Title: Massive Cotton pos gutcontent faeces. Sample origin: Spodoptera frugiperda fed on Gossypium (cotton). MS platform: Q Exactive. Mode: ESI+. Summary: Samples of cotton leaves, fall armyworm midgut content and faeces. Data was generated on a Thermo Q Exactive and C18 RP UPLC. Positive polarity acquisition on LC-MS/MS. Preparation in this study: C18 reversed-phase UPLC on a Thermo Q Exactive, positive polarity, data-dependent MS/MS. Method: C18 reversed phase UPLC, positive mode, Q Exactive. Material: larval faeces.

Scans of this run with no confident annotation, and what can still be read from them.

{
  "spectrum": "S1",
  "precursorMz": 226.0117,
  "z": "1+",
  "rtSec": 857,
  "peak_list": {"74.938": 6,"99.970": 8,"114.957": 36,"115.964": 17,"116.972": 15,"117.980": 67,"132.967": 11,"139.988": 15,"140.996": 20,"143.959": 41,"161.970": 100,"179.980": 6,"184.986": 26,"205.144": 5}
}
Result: Likely inorganic or metal-containing ion. Confidence 0.80.

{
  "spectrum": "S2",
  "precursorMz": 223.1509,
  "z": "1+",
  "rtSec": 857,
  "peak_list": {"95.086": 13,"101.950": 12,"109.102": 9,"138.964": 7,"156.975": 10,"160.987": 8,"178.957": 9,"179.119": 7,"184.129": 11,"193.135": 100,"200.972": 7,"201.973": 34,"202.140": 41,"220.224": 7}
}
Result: Low-mass fragments fit 109.102 C8H13+, 95.086 C7H11+.

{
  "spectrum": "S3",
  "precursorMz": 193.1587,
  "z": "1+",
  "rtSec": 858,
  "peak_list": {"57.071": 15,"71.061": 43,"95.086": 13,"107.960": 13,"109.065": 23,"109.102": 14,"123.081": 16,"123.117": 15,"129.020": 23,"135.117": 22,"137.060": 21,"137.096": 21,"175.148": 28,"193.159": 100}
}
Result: Composition C13H21O+; not identified further. Confidence 1.00.
Peak formulas, by exact mass: m/z 57.071 C4H9+ | m/z 95.086 C7H11+ (loss of C6H10O) | m/z 109.065 C7H9O+ (loss of C6H12) | m/z 109.102 C8H13+ (loss of C5H8O) | m/z 123.081 C8H11O+ (loss of C5H10) | m/z 123.117 C9H15+ (loss of C4H6O) | m/z 135.117 C10H15+ (loss of C3H6O) | m/z 137.096 C9H13O+ (loss of C4H8) | m/z 175.148 C13H19+ (loss of H2O) | m/z 193.159 C13H21O+ (precursor)

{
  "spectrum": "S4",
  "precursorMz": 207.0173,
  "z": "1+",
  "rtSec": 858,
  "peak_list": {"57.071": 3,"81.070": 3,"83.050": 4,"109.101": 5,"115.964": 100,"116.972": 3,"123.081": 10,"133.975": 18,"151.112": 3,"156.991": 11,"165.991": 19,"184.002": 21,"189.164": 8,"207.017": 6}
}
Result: Likely inorganic or metal-containing ion. A better scan would help confirm this. Confidence 0.78.

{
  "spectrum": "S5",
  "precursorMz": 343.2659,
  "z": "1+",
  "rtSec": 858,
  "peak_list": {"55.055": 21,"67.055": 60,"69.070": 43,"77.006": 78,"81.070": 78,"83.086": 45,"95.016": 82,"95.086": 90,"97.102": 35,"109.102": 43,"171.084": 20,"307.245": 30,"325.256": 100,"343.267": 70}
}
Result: Tentative composition C20H39O2S+. Confidence 0.62.
Structure candidates for C20H38O2S [M+H]+, most likely first: 0.16 CCCCCC=CCC=CCCCCCCCCS(=O)CCO (in silico) | 0.84 none of these
Peak formulas, by exact mass: m/z 55.055 C4H7+ | m/z 67.055 C5H7+ | m/z 69.070 C5H9+ | m/z 77.006 C2H5OS+ | m/z 81.070 C6H9+ | m/z 83.086 C6H11+ | m/z 95.016 C2H7O2S+ | m/z 95.086 C7H11+ | m/z 97.102 C7H13+ | m/z 109.102 C8H13+ | m/z 171.084 C9H15OS+ | m/z 307.245 C20H35S+ (loss of 2 H2O) | m/z 343.267 C20H39O2S+ (precursor)

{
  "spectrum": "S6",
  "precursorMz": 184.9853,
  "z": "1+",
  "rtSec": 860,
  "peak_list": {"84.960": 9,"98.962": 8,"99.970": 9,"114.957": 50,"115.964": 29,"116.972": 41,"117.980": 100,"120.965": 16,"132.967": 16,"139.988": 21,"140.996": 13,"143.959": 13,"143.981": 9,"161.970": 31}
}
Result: Likely inorganic or metal-containing ion. Confidence 0.80.

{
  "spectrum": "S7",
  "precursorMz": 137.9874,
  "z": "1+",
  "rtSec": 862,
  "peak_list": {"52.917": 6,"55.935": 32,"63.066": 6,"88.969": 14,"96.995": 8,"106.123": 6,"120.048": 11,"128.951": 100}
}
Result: Likely inorganic or metal-containing ion. Confidence 0.80.

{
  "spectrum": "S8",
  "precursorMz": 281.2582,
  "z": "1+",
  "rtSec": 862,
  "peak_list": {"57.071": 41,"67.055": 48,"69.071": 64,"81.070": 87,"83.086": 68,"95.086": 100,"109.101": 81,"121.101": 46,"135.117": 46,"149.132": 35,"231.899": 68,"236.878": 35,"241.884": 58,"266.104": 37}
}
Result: Ranked ion formulas (unconfirmed): C17H33N2O+ 0.40. Low-mass fragments fit 149.132 C11H17+, 135.117 C10H15+, 121.101 C9H13+, 109.101 C8H13+, 95.086 C7H11+, 83.086 C6H11+, 81.070 C6H9+, 69.071 C5H9+, 67.055 C5H7+, 57.071 C4H9+.

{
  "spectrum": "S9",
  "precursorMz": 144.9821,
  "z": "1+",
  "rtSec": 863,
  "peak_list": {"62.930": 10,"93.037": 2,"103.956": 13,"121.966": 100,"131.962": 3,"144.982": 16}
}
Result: Likely inorganic or metal-containing ion. Confidence 0.80.

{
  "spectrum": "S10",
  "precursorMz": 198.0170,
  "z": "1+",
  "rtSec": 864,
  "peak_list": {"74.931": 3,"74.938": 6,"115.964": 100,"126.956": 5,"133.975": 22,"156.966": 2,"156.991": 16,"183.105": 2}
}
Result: Likely inorganic or metal-containing ion. Confidence 0.80.

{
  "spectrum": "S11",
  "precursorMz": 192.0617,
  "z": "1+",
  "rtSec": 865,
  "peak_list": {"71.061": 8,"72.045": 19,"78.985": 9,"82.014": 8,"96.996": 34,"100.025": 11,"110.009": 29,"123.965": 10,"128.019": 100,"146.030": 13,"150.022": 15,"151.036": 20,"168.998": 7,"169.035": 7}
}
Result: Unassigned.

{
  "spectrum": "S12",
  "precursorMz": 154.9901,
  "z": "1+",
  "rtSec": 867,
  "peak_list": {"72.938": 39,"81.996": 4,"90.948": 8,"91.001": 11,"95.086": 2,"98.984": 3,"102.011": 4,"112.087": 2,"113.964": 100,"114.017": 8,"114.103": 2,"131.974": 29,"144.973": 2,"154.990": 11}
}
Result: Likely inorganic or metal-containing ion. Confidence 0.80.

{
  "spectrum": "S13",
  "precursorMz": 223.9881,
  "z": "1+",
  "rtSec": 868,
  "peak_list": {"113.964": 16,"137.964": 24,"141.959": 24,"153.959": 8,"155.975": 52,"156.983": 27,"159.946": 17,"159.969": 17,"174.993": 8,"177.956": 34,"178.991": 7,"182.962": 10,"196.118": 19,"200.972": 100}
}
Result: Likely inorganic or metal-containing ion. Confidence 0.80.

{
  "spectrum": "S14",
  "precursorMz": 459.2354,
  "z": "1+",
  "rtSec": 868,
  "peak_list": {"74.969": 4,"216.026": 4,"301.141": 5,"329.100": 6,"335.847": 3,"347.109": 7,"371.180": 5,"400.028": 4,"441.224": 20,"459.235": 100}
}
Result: Tentative composition C24H36NaO7+.

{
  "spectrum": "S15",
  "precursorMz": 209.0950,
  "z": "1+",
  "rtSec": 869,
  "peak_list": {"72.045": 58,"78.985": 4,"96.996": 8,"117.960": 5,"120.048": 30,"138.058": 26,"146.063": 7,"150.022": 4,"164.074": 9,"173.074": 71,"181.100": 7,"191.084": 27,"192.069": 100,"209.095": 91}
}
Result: Tentative composition C7H17N2O3S+. This spectrum alone may not be enough to confirm it. Confidence 0.84.
Peak formulas, by exact mass: m/z 72.045 C3H6NO+ | m/z 78.985 CH3O2S+ | m/z 96.996 CH5O3S+ | m/z 120.048 C4H10NOS+ (loss of C3H7NO2) | m/z 138.058 C4H12NO2S+ (loss of C3H5NO) | m/z 146.063 C6H12NOS+ (loss of CH5NO2) | m/z 150.022 C4H8NO3S+ (loss of C3H9N) | m/z 164.074 C6H14NO2S+ (loss of CH3NO) | m/z 173.074 C7H13N2OS+ (loss of 2 H2O) | m/z 181.100 C6H17N2O2S+ (loss of CO) | m/z 191.084 C7H15N2O2S+ (loss of H2O) | m/z 192.069 C7H14NO3S+ (loss of NH3) | m/z 209.095 C7H17N2O3S+ (precursor)

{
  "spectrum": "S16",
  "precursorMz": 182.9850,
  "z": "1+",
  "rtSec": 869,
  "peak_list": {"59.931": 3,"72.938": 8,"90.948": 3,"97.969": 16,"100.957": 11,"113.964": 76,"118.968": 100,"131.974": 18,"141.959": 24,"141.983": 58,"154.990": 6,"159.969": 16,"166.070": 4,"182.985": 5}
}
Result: Likely inorganic or metal-containing ion. Confidence 0.80.

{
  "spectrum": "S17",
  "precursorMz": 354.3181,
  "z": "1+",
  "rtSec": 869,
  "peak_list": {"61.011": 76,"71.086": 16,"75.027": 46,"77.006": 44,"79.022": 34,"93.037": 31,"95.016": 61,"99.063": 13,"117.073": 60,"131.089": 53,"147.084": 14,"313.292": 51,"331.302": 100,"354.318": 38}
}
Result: Low-mass fragments fit 71.086 C5H11+.

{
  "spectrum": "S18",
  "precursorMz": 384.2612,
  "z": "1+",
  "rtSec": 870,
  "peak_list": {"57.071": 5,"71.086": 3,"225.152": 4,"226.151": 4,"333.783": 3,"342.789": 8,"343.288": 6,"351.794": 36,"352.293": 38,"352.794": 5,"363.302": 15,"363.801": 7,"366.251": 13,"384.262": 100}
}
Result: Neutral losses: H2O to 366.251. Low-mass fragments fit 71.086 C5H11+, 57.071 C4H9+.

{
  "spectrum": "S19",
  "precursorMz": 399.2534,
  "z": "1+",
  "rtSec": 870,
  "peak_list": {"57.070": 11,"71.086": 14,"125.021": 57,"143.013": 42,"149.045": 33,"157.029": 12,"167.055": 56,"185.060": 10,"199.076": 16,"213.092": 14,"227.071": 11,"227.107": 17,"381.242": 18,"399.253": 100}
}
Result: Low-mass fragments fit 71.086 C5H11+, 57.070 C4H9+.

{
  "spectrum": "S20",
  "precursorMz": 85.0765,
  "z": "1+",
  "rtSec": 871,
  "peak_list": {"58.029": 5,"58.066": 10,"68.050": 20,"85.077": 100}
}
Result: C4H9N2+; most likely C4H8N2 as [M+H]+. No structure assigned. Confidence 0.84.
Peak formulas, by exact mass: m/z 58.066 C3H8N+ (loss of HCN) | m/z 68.050 C4H6N+ (loss of NH3) | m/z 85.077 C4H9N2+ (precursor)

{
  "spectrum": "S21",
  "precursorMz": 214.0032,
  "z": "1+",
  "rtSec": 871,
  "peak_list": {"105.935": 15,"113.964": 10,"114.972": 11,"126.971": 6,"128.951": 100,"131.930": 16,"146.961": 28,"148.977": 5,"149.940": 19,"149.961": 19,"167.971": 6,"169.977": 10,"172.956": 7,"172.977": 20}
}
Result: Likely inorganic or metal-containing ion. Confidence 0.80.

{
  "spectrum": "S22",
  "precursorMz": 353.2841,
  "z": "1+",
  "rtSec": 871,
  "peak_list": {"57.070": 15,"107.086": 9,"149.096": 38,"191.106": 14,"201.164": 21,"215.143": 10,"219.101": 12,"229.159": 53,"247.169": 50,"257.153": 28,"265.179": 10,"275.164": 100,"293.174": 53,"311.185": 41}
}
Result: Low-mass fragments fit 107.086 C8H11+, 57.070 C4H9+.

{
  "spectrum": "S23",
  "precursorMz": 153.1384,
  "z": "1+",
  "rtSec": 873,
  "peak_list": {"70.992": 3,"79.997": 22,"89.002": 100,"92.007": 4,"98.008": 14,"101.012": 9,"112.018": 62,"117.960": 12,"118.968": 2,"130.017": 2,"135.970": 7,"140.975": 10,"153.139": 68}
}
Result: Composition C9H17N2+; not identified further. Another ion of the same compound would help confirm this. Much of the strong signal is not assigned to this ion.

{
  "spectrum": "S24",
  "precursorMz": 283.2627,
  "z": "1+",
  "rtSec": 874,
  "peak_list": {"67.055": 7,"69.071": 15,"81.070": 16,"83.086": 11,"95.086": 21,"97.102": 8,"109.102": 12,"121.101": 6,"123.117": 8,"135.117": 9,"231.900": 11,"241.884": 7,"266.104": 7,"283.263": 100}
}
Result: C18H35O2+; most likely C18H34O2 as [M+H]+. No structure assigned. Confidence 0.71.
Peak formulas, by exact mass: m/z 67.055 C5H7+ | m/z 69.071 C5H9+ | m/z 81.070 C6H9+ | m/z 83.086 C6H11+ | m/z 95.086 C7H11+ | m/z 97.102 C7H13+ | m/z 109.102 C8H13+ | m/z 121.101 C9H13+ | m/z 123.117 C9H15+ | m/z 135.117 C10H15+ | m/z 283.263 C18H35O2+ (precursor)

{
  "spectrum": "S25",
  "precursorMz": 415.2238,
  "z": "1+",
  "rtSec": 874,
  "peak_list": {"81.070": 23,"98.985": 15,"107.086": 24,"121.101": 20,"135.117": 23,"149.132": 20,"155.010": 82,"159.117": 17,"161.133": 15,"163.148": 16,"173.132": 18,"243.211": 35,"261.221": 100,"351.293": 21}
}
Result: Tentative composition C21H36O6P+. Another ion of the same compound would help confirm this. Confidence 0.86.
Peak formulas, by exact mass: m/z 81.070 C6H9+ | m/z 98.985 H4O4P+ | m/z 107.086 C8H11+ | m/z 121.101 C9H13+ | m/z 135.117 C10H15+ | m/z 149.132 C11H17+ | m/z 155.010 C3H8O5P+ | m/z 159.117 C12H15+ | m/z 161.133 C12H17+ | m/z 163.148 C12H19+ | m/z 173.132 C13H17+ | m/z 243.211 C18H27+ | m/z 261.221 C18H29O+

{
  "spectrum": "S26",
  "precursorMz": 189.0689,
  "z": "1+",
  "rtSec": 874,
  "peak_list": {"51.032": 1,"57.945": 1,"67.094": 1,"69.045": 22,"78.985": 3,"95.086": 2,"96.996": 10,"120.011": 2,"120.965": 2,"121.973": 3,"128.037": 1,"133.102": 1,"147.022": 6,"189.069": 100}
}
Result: Neutral losses: C3H6 to 147.022. Low-mass fragments fit 95.086 C7H11+, 69.045 C3H5N2+.

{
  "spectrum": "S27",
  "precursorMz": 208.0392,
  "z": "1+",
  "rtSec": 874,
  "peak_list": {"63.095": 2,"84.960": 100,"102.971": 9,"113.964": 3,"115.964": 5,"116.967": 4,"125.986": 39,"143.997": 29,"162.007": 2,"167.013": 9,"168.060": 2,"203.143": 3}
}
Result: Probably not a sample metabolite as such: calcium adduct ion, CaC7H10N3O2+. Confidence 0.80.

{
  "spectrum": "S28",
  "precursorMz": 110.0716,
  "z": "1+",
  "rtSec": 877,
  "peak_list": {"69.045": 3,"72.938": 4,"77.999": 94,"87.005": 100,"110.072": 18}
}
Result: Tentative composition C5H8N3+. This spectrum alone may not be enough to confirm it. Much of the strong signal is not assigned to this ion.

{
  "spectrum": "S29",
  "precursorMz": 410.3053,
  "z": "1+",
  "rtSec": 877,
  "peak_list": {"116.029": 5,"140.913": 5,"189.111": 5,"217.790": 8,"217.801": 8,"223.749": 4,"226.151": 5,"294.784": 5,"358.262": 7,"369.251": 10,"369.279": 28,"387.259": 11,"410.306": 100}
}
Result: Tentative composition C27H40NO2+.
